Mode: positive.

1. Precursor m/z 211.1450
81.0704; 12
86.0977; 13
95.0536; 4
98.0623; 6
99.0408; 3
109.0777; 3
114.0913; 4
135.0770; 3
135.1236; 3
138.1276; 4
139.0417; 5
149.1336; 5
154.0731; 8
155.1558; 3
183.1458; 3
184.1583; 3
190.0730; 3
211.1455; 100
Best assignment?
Ion formula C11H19N2O2+; adduct and structure open. Elutes at 190 s.

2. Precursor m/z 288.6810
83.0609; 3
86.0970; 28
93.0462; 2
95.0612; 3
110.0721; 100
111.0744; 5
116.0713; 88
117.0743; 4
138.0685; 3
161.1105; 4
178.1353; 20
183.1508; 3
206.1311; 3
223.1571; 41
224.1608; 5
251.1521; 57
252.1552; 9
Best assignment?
Low-mass fragments fit 86.0970 C5H12N+. Commonly read as 86.0970 (leucine or isoleucine immonium), though other structures fit. Elutes at 149 s.

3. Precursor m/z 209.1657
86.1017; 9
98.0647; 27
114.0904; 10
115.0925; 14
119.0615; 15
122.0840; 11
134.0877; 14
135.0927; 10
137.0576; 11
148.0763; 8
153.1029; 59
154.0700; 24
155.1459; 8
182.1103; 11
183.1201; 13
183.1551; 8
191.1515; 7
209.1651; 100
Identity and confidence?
Losses from the precursor: C4H8 to 153.1029. Assigned ions: 153.1029 C8H13N2O+, 135.0927 C8H11N2+. Ion C12H21N2O+, likely [M+H]+ of C12H20N2O; structure open. Elutes at 185 s.

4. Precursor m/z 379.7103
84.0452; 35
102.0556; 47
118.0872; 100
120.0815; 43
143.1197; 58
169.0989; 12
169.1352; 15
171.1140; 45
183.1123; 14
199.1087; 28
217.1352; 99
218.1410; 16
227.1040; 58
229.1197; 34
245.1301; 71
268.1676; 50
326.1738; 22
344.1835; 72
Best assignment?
Low-mass fragments fit 120.0815 C8H10N+, 118.0872 C5H12NO2+, 102.0556 C4H8NO2+. Commonly read as 120.0815 (phenylalanine immonium), though other structures fit. Elutes at 159 s.

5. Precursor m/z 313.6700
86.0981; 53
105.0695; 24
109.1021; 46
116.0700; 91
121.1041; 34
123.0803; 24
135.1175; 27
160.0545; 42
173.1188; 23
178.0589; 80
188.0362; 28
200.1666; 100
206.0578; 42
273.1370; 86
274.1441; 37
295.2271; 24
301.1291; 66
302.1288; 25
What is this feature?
Low-mass fragments fit 109.1021 C8H13+, 105.0695 C8H9+. Elutes at 190 s.

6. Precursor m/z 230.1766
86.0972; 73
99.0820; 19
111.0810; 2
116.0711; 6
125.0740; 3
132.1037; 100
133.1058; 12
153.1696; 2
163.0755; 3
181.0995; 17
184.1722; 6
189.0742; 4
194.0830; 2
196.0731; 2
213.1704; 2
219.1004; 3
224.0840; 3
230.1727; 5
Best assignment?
Ion formula C12H24NO3+; adduct and structure open. This scan alone may not settle the call. Some main peaks are unassigned, so the spectrum may be mixed. Elutes at 192 s.

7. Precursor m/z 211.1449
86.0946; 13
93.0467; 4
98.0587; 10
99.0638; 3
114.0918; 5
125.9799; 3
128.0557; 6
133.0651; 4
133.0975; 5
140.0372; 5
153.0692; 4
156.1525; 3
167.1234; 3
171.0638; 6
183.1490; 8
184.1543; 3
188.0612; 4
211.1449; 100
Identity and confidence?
Losses from the precursor: CO to 183.1490, C6H6 to 133.0975. Assigned ions: 183.1490 C10H19N2O+, 133.0975 C5H13N2O2+, 133.0651 C9H9O+, 114.0918 C6H12NO+. Ion formula C11H19N2O2+; adduct and structure open. Elutes at 191 s.

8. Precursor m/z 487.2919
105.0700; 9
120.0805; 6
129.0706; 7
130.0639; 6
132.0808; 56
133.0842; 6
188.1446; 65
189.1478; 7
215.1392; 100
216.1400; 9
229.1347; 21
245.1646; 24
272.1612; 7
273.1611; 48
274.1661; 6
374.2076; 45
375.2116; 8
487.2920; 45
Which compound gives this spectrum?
Peaks explained: 215.1392 C10H19N2O3+, 188.1446 C13H18N+, 132.0808 C9H10N+. Ion C26H39N4O5+, likely [M+H]+ of C26H38N4O5; structure open. Elutes at 176 s.

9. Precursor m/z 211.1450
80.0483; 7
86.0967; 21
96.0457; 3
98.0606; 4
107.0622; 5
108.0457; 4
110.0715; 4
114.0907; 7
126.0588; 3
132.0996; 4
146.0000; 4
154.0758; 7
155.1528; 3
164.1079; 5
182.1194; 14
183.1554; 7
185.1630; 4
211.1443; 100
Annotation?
Fragment formulas: 164.1079 C10H14NO+, 114.0907 C6H12NO+, 86.0967 C5H12N+. Ion C11H19N2O2+, likely [M+H]+ of C11H18N2O2; structure open. Elutes at 187 s.

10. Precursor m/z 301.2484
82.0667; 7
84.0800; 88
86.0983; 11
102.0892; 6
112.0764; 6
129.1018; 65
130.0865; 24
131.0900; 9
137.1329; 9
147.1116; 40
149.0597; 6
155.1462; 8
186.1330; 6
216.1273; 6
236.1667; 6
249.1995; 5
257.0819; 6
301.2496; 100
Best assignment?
Ion formula C16H33N2O3+; adduct and structure open. This scan alone may not settle the call. Elutes at 178 s.

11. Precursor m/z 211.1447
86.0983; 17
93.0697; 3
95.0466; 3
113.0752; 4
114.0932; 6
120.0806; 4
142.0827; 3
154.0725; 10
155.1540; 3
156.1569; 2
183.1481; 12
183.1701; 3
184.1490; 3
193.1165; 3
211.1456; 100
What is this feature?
Losses from the precursor: C3H9NO2 to 120.0806. Tentative composition C11H19N2O2+. Elutes at 192 s.

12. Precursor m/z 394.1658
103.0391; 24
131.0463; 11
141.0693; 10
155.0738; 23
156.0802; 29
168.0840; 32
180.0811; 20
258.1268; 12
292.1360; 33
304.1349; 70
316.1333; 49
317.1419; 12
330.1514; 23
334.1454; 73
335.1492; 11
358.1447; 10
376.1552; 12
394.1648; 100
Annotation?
Losses from the precursor: H2O to 376.1552, 2 H2O to 358.1447, C2H4O2 to 334.1454. Main product ions: 334.1454 C21H20NO3+, 316.1333 C21H18NO2+, 304.1349 C20H18NO2+. Tentative composition C23H24NO5+. Elutes at 190 s.

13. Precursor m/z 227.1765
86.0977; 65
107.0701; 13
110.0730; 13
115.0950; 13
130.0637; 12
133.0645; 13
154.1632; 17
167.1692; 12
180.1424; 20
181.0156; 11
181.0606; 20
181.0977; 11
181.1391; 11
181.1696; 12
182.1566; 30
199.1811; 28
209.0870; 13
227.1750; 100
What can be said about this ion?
Losses from the precursor: CO to 199.1811, CH2O2 to 181.1696. Ion formula C12H23N2O2+; adduct and structure open. Elutes at 171 s.

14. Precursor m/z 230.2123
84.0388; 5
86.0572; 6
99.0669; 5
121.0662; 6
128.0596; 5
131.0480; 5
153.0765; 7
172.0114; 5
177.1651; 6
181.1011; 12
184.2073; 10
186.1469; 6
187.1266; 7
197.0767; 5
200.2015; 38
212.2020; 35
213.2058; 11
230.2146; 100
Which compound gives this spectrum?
Losses from the precursor: H2O to 212.2020, CH2O to 200.2015, CH2O2 to 184.2073. Elutes at 187 s.

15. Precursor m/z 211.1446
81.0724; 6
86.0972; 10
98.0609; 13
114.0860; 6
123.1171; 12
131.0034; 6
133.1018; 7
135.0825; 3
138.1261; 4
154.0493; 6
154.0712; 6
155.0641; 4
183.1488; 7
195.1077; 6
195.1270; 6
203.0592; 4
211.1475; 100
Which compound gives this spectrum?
Losses from the precursor: CO to 183.1488. Low-mass fragments fit 123.1171 C9H15+, 98.0609 C5H8NO+, 86.0972 C5H12N+. Commonly read as 86.0972 (leucine or isoleucine immonium), though other structures fit. Ranked ion formulas (unconfirmed): C11H19N2O2+ (39% of fragment height). Elutes at 188 s.

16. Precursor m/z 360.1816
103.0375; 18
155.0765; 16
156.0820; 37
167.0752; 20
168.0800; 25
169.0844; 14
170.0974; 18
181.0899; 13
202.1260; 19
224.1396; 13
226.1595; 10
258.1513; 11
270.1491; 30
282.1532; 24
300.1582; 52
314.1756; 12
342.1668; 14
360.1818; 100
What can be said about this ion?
Losses from the precursor: CH2O2 to 314.1756. Tentative composition C20H26NO5+. This scan alone may not settle the call. Elutes at 191 s.

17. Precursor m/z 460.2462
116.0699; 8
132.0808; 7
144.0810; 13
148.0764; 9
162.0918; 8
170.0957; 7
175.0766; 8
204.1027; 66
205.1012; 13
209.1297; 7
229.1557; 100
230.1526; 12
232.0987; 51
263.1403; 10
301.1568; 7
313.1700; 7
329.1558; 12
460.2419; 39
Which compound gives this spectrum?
Tentative composition C24H34N3O6+. Elutes at 184 s.

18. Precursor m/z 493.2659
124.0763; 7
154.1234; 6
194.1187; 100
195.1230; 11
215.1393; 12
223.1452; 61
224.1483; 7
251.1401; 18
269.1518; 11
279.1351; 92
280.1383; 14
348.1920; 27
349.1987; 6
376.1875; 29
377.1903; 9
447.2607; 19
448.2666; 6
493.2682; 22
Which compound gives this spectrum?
Losses from the precursor: CH2O2 to 447.2607. Fragment formulas: 279.1351 C14H19N2O4+, 223.1452 C12H19N2O2+, 194.1187 C11H16NO2+. Ion C24H37N4O7+, likely [M+H]+ of C24H36N4O7; structure open. Elutes at 183 s.

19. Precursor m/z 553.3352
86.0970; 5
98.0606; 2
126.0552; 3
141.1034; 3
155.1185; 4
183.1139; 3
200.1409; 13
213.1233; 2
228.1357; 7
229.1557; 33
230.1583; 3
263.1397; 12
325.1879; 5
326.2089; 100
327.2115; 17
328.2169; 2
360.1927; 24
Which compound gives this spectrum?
Main product ions: 360.1927 C19H26N3O4+, 326.2089 C16H28N3O4+, 263.1397 C14H19N2O3+, 229.1557 C11H21N2O3+. Tentatively CCC(C)C(NC(=O)C(N)CC(N)=O)C(=O)N1CCCC1C(=O)N1CCCC1C(=O)NC(CC(C)C)C(=O)O or a related isomer (C26H44N6O7, [M+H]+). Elutes at 156 s.
Structure candidates for C26H44N6O7 [M+H]+, most likely first: 0.30 CCC(C)C(NC(=O)C(N)CC(N)=O)C(=O)N1CCCC1C(=O)N1CCCC1C(=O)NC(CC(C)C)C(=O)O; 0.10 CCC(C)C(NC(=O)C1CCCN1C(=O)C1CCCN1C(=O)C(NC(=O)C(N)CC(N)=O)C(C)CC)C(=O)O (in silico); 0.60 other

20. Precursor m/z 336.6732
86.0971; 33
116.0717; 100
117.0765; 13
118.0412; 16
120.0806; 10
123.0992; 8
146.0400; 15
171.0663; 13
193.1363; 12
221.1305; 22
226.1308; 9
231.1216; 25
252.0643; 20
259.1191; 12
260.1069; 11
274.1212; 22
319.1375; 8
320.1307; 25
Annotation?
Low-mass fragments fit 120.0806 C8H10N+, 116.0717 C5H10NO2+, 86.0971 C5H12N+. Commonly read as 86.0971 (leucine or isoleucine immonium), though other structures fit. Elutes at 185 s.

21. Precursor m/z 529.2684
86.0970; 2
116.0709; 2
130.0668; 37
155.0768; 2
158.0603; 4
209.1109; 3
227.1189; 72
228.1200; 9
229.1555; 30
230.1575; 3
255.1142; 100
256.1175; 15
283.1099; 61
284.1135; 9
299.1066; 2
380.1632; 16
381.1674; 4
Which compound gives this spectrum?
Tentative composition C27H37N4O7+. This ion alone may not settle the call. Elutes at 181 s.

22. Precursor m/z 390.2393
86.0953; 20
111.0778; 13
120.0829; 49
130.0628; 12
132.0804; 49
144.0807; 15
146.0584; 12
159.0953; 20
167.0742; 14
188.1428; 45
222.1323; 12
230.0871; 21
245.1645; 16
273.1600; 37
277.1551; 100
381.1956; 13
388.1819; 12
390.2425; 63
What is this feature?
Low-mass fragments fit 144.0807 C10H10N+, 132.0804 C9H10N+. Elutes at 186 s.

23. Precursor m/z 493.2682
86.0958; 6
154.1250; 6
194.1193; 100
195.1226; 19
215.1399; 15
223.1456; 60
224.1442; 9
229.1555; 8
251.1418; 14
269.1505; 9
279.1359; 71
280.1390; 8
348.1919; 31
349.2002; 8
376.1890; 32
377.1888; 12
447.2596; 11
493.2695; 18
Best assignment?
Assigned ions: 279.1359 C14H19N2O4+, 223.1456 C12H19N2O2+. Ion C24H37N4O7+, likely [M+H]+ of C24H36N4O7; structure open. Elutes at 184 s.

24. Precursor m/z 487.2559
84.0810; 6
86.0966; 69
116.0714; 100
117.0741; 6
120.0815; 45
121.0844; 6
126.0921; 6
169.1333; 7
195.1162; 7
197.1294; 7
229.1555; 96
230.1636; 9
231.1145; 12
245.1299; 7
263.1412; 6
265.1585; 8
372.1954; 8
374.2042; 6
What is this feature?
Fragments: 229.1555 C11H21N2O3+, 116.0714 C5H10NO2+. Ion C25H35N4O6+, likely [M+H]+ of C25H34N4O6; structure open. Elutes at 172 s.
Structure candidates for C25H34N4O6 [M+H]+, most likely first: 0.09 CC(C)CC(NC(=O)C(Cc1ccccc1)NC(=O)C1CCC(=O)N1)C(=O)N1CCCC1C(=O)O (in silico); 0.05 CCC(C)C(NC(=O)C(Cc1ccccc1)NC(=O)C1CCC(=O)N1)C(=O)N1CCCC1C(=O)O (in silico); 0.86 other

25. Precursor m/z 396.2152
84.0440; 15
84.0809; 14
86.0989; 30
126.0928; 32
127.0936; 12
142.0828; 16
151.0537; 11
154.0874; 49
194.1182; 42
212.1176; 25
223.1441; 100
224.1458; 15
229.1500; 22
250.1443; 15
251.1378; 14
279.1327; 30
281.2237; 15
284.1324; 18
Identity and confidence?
Ion C19H30N3O6+, likely [M+H]+ of C19H29N3O6; structure open. This scan alone may not settle the call. Elutes at 181 s.

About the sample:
Organism listed for the study: Homo sapiens
Acquired on: maXis
Extract: SPE, 100% methanol elution
Medium: tryptic soy broth
Method: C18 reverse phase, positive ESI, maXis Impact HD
Material: culture supernatant
Setting: anaerobic
Strain: Parabacteroides goldsteinii CC87F
Data set: HMP cultures full set
Repository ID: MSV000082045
